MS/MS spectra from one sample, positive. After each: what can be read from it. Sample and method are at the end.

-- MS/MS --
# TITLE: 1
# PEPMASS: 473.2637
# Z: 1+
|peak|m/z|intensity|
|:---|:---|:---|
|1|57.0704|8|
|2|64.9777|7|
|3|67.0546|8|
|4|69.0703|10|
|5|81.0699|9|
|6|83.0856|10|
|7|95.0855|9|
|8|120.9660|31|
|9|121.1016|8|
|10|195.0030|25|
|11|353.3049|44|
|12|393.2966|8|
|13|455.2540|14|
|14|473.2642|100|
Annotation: Best ion formula, uncertain: C22H43NaO7P+. Likely class: Glycerophospholipids. Confidence 0.74. Elutes at 434 s.
Peak assignments: 57.0704 C4H9+ | 67.0546 C5H7+ | 69.0703 C5H9+ | 81.0699 C6H9+ | 83.0856 C6H11+ | 95.0855 C7H11+ | 121.1016 C9H13+ | 195.0030 C3H9NaO6P+ | 393.2966 C22H42NaO4+ loss of HPO3 | 455.2540 C22H41NaO6P+ loss of H2O | 473.2642 precursor

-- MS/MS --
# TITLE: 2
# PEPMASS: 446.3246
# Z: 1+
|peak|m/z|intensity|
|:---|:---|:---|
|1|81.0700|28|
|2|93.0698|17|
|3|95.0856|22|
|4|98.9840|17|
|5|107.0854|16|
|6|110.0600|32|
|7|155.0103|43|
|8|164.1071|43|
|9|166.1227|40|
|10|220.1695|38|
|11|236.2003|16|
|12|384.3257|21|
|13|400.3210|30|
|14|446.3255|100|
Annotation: Small ions: 166.1227 C10H16NO+, 164.1071 C10H14NO+, 110.0600 C6H8NO+, 107.0854 C8H11+, 95.0856 C7H11+, 93.0698 C7H9+, 81.0700 C6H9+. Elutes at 421 s.

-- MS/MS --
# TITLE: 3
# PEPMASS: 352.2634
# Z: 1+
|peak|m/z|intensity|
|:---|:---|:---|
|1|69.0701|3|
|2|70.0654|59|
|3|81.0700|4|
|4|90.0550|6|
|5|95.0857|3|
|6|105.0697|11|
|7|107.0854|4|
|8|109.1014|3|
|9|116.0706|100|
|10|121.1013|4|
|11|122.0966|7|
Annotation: Best ion formula, uncertain: C24H34NO+. This ion alone may not settle the call. Some main peaks are unassigned, so the spectrum may be mixed. Elutes at 442 s.

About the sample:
Source given for the study: environmental samples
Mass spectrometer: Q Exactive
Method: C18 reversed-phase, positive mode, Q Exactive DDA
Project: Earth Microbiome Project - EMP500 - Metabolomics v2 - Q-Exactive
